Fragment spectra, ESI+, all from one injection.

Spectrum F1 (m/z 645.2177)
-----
(179.069, 62) <C10H11O3+>
(181.048, 999) <C9H9O4+>
(182.052, 95)
(199.058, 119) <C9H11O5+>
(209.083, 119)
(249.114, 100)
(265.150, 91)
(267.151, 74)
(268.151, 59)
(269.127, 73)
(303.118, 226)
(307.160, 49)
(308.156, 58)
(309.106, 46)
(313.093, 64) <C14H17O8+>
(318.179, 47)
(323.145, 57)
(325.096, 138)
(343.105, 220)
(344.108, 72)
(383.203, 55) <C20H31O7+>
(385.217, 50)
(386.231, 49)
(442.284, 46)
(457.522, 47)
(545.659, 55)
(574.905, 50)
(616.323, 51)
-----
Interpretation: Ion C32H37O14+, likely [M+H]+ of C32H36O14; structure open. This scan alone may not settle the call. RT = 2.6 min

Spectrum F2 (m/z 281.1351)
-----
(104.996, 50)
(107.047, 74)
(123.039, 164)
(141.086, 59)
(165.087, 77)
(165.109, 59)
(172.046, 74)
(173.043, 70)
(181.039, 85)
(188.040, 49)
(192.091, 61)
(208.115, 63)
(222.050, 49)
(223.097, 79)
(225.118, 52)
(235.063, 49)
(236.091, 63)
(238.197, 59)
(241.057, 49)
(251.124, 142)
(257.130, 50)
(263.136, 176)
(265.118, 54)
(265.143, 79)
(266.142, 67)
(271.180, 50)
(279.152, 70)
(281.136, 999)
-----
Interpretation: Tentative composition C15H21O5+. This scan alone may not settle the call. RT = 2.6 min

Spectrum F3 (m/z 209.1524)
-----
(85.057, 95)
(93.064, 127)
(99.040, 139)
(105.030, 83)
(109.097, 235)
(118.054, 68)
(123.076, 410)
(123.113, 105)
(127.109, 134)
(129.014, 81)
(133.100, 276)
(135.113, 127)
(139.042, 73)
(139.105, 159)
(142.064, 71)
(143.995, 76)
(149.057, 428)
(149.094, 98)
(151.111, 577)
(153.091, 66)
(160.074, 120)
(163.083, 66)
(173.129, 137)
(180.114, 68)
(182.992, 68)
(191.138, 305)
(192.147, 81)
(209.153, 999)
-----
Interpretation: The ion is C13H21O2+. This scan alone may not settle the call. RT = 2.8 min

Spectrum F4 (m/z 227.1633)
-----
(93.066, 42)
(95.082, 43)
(99.039, 72)
(99.076, 106)
(105.067, 33)
(109.098, 364)
(110.100, 44)
(121.097, 73)
(123.077, 97)
(125.093, 40)
(127.072, 102)
(127.108, 695)
(128.111, 44)
(133.099, 77) <C10H13+ (C3H10O3 lost)>
(135.075, 37)
(137.093, 65)
(139.109, 63)
(149.097, 44) <C10H13O+ (C3H10O2 lost)>
(149.129, 81)
(151.110, 452) <C10H15O+ (C3H8O2 lost)>
(152.112, 53)
(167.142, 73) <C11H19O+ (C2H4O2 lost)>
(169.120, 215) <C10H17O2+ (C3H6O lost)>
(173.132, 144) <C13H17+ (3 H2O lost)>
(191.141, 251) <C13H19O+ (2 H2O lost)>
(209.152, 999) <C13H21O2+ (H2O lost)>
(210.154, 87)
(227.164, 405) <C13H23O3+ precursor>
-----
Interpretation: Ion C13H23O3+, likely [M+H]+ of C13H22O3; structure open. This scan alone may not settle the call. RT = 2.7 min

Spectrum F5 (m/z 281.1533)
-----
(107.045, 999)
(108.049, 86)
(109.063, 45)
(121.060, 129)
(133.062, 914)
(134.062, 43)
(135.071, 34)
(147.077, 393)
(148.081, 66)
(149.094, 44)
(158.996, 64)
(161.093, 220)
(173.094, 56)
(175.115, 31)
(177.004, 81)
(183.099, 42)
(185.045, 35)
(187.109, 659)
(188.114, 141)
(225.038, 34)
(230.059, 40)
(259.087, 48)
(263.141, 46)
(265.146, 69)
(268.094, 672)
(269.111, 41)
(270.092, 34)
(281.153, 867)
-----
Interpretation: Tentative composition C19H21O2+. This ion alone may not settle the call. Much of the strong signal is not assigned to this ion. RT = 2.8 min

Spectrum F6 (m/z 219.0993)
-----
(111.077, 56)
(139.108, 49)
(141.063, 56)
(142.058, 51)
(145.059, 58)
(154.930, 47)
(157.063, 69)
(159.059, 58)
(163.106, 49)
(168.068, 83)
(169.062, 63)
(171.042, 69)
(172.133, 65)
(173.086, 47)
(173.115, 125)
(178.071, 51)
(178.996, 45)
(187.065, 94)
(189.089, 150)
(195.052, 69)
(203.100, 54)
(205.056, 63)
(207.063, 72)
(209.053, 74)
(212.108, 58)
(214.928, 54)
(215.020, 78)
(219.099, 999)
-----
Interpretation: Tentative composition C13H15O3+. This scan alone may not settle the call. RT = 2.7 min

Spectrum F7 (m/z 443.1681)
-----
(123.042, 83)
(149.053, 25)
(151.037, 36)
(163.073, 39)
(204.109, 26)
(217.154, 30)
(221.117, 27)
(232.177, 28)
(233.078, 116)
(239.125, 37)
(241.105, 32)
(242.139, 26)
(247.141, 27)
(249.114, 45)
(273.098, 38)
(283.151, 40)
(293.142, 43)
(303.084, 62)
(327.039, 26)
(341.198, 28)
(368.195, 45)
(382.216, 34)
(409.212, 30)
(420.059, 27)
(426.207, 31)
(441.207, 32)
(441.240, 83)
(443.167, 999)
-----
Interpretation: Tentative composition C22H28NaO8+. RT = 2.7 min

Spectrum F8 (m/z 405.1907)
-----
(147.040, 21)
(150.064, 21)
(151.074, 64) <C9H11O2+>
(152.044, 25)
(161.055, 21)
(163.073, 149) <C10H11O2+>
(164.075, 22)
(167.068, 999) <C9H11O3+>
(168.072, 60)
(173.053, 31)
(177.087, 23)
(179.067, 25)
(181.045, 26)
(181.083, 58) <C10H13O3+>
(193.085, 249) <C11H13O3+>
(194.084, 22)
(195.095, 22)
(205.085, 31)
(207.099, 22)
(219.100, 53) <C13H15O3+>
(233.071, 29)
(237.112, 37)
(249.110, 22)
(355.154, 100) <C21H23O5+ (CH6O2 lost)>
(356.156, 37)
(387.175, 190) <C22H27O6+ (H2O lost)>
(388.180, 51)
(405.194, 142)
-----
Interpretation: Ion C22H29O7+, likely [M+H]+ of C22H28O7; structure open. RT = 2.7 min.
Structure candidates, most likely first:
- 5,5'-Dimethoxysecoisolariciresinol, COc1cc(CC(CO)C(CO)Cc2cc(OC)c(O)c(OC)c2)cc(OC)c1O as [M+H-H2O]+, p=0.08
- COc1cc(CC2COCC2Cc2cc(OC)c(O)c(OC)c2)cc(OC)c1O as [M+H]+ (in silico), p=0.07
- COc1cc(CCC(=O)CC(O)CCc2cc(OC)c(O)c(OC)c2)ccc1O as [M+H]+, p=0.04
- COc1cc(CCC2CC(O)CC(c3cc(OC)c(O)c(OC)c3)O2)ccc1O as [M+H]+, p=0.04
- not listed, p=0.77

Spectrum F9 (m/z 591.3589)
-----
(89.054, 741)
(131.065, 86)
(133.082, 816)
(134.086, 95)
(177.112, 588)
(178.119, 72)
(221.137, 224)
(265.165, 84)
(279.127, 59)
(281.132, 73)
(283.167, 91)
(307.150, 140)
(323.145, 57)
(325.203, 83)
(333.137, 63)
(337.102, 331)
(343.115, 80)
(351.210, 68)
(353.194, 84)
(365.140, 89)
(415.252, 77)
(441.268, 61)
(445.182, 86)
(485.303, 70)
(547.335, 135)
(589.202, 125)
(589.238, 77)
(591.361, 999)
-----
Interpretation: Tentative composition C26H55O14+. This scan alone may not settle the call. RT = 2.7 min

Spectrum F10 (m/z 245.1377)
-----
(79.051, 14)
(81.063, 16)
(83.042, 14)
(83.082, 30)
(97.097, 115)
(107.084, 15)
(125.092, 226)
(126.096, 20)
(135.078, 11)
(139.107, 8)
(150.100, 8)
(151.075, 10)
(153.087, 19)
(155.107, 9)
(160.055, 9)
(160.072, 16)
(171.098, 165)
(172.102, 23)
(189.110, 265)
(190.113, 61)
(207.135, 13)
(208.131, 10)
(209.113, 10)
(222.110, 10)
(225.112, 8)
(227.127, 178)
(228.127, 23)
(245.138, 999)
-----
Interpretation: Tentative composition C12H21O5+. This scan alone may not settle the call. RT = 2.7 min

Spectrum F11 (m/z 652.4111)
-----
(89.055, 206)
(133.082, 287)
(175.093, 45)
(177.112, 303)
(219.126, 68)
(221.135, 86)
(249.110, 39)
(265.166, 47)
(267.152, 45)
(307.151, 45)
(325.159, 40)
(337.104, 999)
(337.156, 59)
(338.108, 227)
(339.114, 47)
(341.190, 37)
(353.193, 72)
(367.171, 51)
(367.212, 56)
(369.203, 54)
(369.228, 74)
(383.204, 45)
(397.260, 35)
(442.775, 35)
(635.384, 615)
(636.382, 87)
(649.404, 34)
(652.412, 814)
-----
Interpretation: Tentative composition C28H62NO15+. This scan alone may not settle the call. RT = 2.7 min

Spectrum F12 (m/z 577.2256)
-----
(181.045, 6)
(233.120, 9)
(261.106, 5)
(267.157, 170)
(280.095, 5)
(283.125, 7)
(291.081, 6)
(297.092, 5)
(301.134, 7)
(333.135, 5)
(335.073, 8)
(337.104, 34) <C18H18NaO5+>
(338.114, 8)
(353.158, 6)
(401.084, 6)
(417.153, 6)
(419.187, 11)
(419.685, 9)
(442.166, 6)
(445.187, 12) <C24H29O8+>
(464.133, 7)
(479.167, 7)
(508.189, 5)
(574.205, 11)
(574.302, 6)
(574.715, 19)
(575.219, 15)
(577.225, 999) <C27H38NaO12+ precursor>
-----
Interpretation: Ion C27H38NaO12+, likely [M+Na]+ of C27H38O12; structure open. Class: Lignan glycosides. This ion alone may not settle the call. RT = 2.7 min

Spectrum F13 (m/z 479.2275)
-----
(107.045, 999)
(108.048, 95)
(121.059, 33)
(131.046, 40)
(133.062, 252)
(145.063, 37)
(147.077, 163)
(149.057, 40)
(151.074, 41) <C9H11O2+>
(161.094, 127) <C11H13O+>
(173.057, 46) <C11H9O2+>
(187.110, 481) <C13H15O+>
(188.114, 102)
(203.067, 26)
(203.104, 36)
(211.107, 27)
(269.102, 49) <C13H17O6+>
(279.139, 32)
(281.153, 928) <C19H21O2+>
(282.156, 181)
(283.155, 25)
(299.163, 251) <C19H23O3+>
(300.168, 82)
(305.153, 86)
(317.177, 117) <C19H25O4+>
(323.165, 62)
(347.162, 41) <C23H23O3+>
(407.183, 41) <C25H27O5+ (H8O4 lost)>
-----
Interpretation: The ion is C25H35O9+. Class: Diarylheptanoids. RT = 2.8 min

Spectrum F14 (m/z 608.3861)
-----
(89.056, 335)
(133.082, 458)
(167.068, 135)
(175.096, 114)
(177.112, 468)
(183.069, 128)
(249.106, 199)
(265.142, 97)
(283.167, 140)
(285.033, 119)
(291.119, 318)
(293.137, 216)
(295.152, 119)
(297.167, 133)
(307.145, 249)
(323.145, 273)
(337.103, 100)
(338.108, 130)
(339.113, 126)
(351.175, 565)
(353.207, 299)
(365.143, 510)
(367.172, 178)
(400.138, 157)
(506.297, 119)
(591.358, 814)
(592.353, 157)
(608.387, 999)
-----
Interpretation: [M+NH4]+ of C26H54O14; a weak lead is HO-PEG13-OH, OCCOCCOCCOCCOCCOCCOCCOCCOCCOCCOCCOCCOCCO or something close to it. RT = 2.7 min

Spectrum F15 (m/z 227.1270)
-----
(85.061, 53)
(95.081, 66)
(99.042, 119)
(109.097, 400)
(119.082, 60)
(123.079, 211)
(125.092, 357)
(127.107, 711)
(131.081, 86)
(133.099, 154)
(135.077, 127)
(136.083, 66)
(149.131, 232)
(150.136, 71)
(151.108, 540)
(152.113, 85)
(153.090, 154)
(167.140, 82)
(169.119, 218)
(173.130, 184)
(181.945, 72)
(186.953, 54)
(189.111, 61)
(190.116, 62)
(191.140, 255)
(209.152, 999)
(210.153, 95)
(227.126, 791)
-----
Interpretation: Tentative composition C12H19O4+. This scan alone may not settle the call. Much of the strong signal is not assigned to this ion. RT = 2.7 min

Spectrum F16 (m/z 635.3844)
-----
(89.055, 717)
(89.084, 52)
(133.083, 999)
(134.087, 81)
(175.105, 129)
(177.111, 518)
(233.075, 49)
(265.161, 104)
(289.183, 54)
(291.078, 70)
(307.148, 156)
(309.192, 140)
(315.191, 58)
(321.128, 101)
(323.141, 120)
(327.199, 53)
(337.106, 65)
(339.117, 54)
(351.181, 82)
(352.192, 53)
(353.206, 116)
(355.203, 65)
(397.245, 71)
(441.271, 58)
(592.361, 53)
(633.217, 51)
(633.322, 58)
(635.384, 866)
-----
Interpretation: Tentative composition C28H59O15+. RT = 2.7 min

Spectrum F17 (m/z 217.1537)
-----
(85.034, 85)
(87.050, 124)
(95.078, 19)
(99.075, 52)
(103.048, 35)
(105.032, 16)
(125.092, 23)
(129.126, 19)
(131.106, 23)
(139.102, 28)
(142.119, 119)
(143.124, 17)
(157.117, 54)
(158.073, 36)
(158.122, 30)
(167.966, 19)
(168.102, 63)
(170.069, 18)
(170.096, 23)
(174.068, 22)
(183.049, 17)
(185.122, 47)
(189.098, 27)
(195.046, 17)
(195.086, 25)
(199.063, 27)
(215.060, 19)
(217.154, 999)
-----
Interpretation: Tentative composition C10H21N2O3+. This scan alone may not settle the call. RT = 2.7 min

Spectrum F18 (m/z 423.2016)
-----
(137.057, 32)
(151.073, 29)
(161.058, 37)
(163.073, 126)
(167.068, 999) <C9H11O3+>
(168.073, 48)
(169.076, 24)
(173.057, 22)
(177.087, 26)
(179.070, 32)
(181.085, 48) <C10H13O3+>
(193.084, 177) <C11H13O3+>
(195.098, 20)
(201.091, 24)
(219.101, 40) <C13H15O3+>
(233.115, 66) <C14H17O3+>
(237.111, 27)
(323.125, 37)
(355.154, 127) <C21H23O5+ (CH8O3 lost)>
(356.156, 20)
(387.181, 97) <C22H27O6+ (2 H2O lost)>
(388.186, 23)
(405.191, 79) <C22H29O7+ (H2O lost)>
-----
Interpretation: [M+H]+ of C22H30O8; best candidate, uncertain: 5,5'-Dimethoxysecoisolariciresinol, COc1cc(CC(CO)C(CO)Cc2cc(OC)c(O)c(OC)c2)cc(OC)c1O. RT = 2.7 min.
Structure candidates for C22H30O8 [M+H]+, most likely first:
- 5,5'-Dimethoxysecoisolariciresinol, COc1cc(CC(CO)C(CO)Cc2cc(OC)c(O)c(OC)c2)cc(OC)c1O, p=0.58
- not listed, p=0.42

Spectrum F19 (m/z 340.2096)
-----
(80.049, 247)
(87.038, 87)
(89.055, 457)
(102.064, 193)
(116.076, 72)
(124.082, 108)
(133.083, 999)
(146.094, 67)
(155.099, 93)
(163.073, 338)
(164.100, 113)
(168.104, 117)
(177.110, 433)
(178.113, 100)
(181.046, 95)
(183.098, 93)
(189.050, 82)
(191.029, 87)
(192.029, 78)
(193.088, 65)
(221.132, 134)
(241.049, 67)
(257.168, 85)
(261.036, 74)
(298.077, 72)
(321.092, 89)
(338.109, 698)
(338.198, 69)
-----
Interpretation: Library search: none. No confident formula. By mass alone: 102.064 C3H8N3O+. RT = 2.7 min

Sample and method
Sample origin: Homo sapiens
Acquired on: maXis
Sample metadata: clinical group: healthy; material: skin
Data set: DrugMetabolism
